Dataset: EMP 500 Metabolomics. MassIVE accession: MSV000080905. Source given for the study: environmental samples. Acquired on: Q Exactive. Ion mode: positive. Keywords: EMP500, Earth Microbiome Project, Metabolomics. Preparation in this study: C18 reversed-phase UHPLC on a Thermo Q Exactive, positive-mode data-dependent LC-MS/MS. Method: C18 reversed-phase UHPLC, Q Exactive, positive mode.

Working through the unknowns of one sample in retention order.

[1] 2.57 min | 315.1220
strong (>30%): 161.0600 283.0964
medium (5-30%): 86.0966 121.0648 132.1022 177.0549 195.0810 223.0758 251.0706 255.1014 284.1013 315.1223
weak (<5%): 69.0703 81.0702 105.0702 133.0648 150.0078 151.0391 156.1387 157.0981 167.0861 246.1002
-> Losses from the precursor: CH4O to 283.0964, C2H4O2 to 255.1014. By mass alone: 132.1022 C6H14NO2+, 86.0966 C5H12N+.

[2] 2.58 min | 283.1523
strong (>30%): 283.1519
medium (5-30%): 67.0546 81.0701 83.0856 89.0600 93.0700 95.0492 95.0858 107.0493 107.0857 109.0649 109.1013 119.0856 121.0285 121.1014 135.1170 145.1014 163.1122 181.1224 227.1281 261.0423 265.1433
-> Losses from the precursor: H2O to 265.1433. Tentative formulas, best first: C15H23O5+ 0.81. If C15H23O5+: assigned ions: 265.1433 C15H21O4+, 227.1281 C12H19O4+, 181.1224 C11H17O2+, 163.1122 C11H15O+, 145.1014 C11H13+, 135.1170 C10H15+, 121.1014 C9H13+, 121.0285 C7H5O2+, 119.0856 C9H11+, 109.1013 C8H13+, 109.0649 C7H9O+, 107.0857 C8H11+, 107.0493 C7H7O+, 95.0858 C7H11+, 95.0492 C6H7O+, 93.0700 C7H9+, 89.0600 C4H9O2+, 83.0856 C6H11+, 81.0701 C6H9+, 67.0546 C5H7+. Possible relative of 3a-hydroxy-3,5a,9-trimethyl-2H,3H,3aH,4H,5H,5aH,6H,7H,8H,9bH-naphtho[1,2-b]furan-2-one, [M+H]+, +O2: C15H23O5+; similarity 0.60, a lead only.

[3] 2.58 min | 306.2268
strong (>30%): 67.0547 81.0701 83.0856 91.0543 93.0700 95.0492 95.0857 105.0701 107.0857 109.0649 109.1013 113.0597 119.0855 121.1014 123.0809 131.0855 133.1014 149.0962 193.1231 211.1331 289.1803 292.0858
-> Likely formula C15H28O5 ([M+NH4]+, ion C15H32NO5+).
Fragment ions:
211.1331 = C12H19O3+ (C3H13NO2 lost)
193.1231 = C12H17O2+
149.0962 = C10H13O+
133.1014 = C10H13+
131.0855 = C10H11+
123.0809 = C8H11O+
121.1014 = C9H13+
119.0855 = C9H11+
113.0597 = C6H9O2+
109.1013 = C8H13+
109.0649 = C7H9O+
107.0857 = C8H11+
105.0701 = C8H9+
95.0857 = C7H11+
95.0492 = C6H7O+
93.0700 = C7H9+
91.0543 = C7H7+
83.0856 = C6H11+
81.0701 = C6H9+
67.0547 = C5H7+

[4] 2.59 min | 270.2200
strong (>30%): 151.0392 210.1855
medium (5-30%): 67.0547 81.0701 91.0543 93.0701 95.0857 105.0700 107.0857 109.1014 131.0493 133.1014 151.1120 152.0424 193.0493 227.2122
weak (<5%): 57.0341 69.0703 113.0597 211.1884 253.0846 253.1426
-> By mass alone: 133.1014 C10H13+, 109.1014 C8H13+, 107.0857 C8H11+, 105.0700 C8H9+, 95.0857 C7H11+, 93.0701 C7H9+, 91.0543 C7H7+, 81.0701 C6H9+, 67.0547 C5H7+.

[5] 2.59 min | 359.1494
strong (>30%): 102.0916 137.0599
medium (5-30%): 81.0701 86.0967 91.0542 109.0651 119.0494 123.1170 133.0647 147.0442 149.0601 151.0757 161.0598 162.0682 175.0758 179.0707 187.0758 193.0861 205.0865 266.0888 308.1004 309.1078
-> By mass alone: 123.1170 C9H15+, 109.0651 C7H9O+, 102.0916 C5H12NO+, 91.0542 C7H7+, 86.0967 C5H12N+, 81.0701 C6H9+. Possible markers: 86.0967 (leucine or isoleucine immonium).

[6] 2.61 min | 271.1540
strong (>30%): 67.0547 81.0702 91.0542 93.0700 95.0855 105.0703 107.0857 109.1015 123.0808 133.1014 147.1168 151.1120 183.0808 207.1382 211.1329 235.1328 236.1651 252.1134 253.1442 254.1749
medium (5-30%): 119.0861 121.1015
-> Tentative composition C14H23O5+.
Fragment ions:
253.1442 = C14H21O4+ (H2O lost)
235.1328 = C14H19O3+ (2 H2O lost)
211.1329 = C12H19O3+ (C2H4O2 lost)
207.1382 = C13H19O2+ (CH2O2 + H2O lost)
183.0808 = C13H11O+ (CH12O4 lost)
151.1120 = C10H15O+
147.1168 = C11H15+
133.1014 = C10H13+
123.0808 = C8H11O+
121.1015 = C9H13+
119.0861 = C9H11+
109.1015 = C8H13+
107.0857 = C8H11+
105.0703 = C8H9+
95.0855 = C7H11+
93.0700 = C7H9+
91.0542 = C7H7+
81.0702 = C6H9+
67.0547 = C5H7+

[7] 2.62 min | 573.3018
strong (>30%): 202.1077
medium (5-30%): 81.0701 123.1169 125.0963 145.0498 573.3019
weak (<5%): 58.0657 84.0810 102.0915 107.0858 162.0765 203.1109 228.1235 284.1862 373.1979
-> By mass alone: 125.0963 C8H13O+, 123.1169 C9H15+, 81.0701 C6H9+. Tentative formulas, best first: C27H45N2O11+ 0.18.

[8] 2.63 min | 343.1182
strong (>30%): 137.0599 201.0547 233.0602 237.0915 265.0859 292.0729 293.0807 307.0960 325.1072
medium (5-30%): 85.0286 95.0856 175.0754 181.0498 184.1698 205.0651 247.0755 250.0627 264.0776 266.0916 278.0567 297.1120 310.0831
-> [M+H]+ of C19H18O6; a weak lead is Decarboxylated 8,5'-diferulic acid, COc1cc(C=Cc2cc(C=CC(=O)O)cc(OC)c2O)ccc1O or something close to it.
Fragment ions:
325.1072 = C19H17O5+ (H2O lost)
310.0831 = C18H14O5+•
307.0960 = C19H15O4+ (2 H2O lost)
297.1120 = C18H17O4+ (CH2O2 lost)
293.0807 = C18H13O4+ (CH6O2 lost)
292.0729 = C18H12O4+•
278.0567 = C17H10O4+•
265.0859 = C17H13O3+ (C2H6O3 lost)
264.0776 = C17H12O3+•
250.0627 = C16H10O3+•
247.0755 = C17H11O2+ (C2H8O4 lost)
237.0915 = C16H13O2+
233.0602 = C16H9O2+
205.0651 = C15H9O+
201.0547 = C12H9O3+
181.0498 = C9H9O4+
175.0754 = C11H11O2+
137.0599 = C8H9O2+
95.0856 = C7H11+
85.0286 = C4H5O2+
Ranked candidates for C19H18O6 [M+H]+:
Decarboxylated 8,5'-diferulic acid, COc1cc(C=Cc2cc(C=CC(=O)O)cc(OC)c2O)ccc1O, p=9%
COc1cc(C=Cc2cc(O)c(OC)cc2C=CC(=O)O)ccc1O, p=9%
other, p=82%
